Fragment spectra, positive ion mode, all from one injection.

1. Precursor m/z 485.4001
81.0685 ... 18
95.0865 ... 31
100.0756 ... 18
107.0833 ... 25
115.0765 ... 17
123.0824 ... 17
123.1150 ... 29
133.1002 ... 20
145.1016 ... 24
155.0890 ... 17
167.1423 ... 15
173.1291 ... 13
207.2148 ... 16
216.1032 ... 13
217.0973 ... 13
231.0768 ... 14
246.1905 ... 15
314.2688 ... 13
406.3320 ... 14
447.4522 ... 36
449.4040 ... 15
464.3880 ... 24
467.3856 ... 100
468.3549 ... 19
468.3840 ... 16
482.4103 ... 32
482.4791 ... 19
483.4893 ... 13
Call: Ion formula probably C32H53O3+. Much of the strong signal is not assigned to this ion. tR 9.0 min.

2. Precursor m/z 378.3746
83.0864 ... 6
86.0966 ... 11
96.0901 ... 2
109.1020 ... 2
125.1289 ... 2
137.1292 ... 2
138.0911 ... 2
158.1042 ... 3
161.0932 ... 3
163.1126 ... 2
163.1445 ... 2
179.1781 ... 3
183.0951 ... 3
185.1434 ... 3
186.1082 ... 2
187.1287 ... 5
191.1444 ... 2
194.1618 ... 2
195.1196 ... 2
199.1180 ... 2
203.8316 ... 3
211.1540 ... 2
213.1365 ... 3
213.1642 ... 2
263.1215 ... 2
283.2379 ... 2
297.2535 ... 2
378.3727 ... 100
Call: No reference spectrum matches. No formula scored well. Low-mass fragments fit 109.1020 C8H13+, 86.0966 C5H12N+, 83.0864 C6H11+. Possible markers: 86.0966 (leucine or isoleucine immonium). tR 8.5 min.

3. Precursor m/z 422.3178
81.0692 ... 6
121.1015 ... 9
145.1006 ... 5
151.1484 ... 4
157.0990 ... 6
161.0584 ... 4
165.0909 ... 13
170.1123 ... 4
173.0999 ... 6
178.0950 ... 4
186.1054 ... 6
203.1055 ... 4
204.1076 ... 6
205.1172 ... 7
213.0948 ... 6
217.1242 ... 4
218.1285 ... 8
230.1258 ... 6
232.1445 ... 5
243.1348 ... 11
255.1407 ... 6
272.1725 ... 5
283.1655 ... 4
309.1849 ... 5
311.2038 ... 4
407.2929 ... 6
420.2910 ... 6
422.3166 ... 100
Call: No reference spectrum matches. No formula scored well. Low-mass fragments fit 145.1006 C11H13+, 121.1015 C9H13+, 81.0692 C6H9+. tR 8.5 min.

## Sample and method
Organism or sample type: Homo sapiens
MS platform: maXis
Material: feces (swab extract)
Extract: 90% ethanol
Study: AMG 500 09202016
Repository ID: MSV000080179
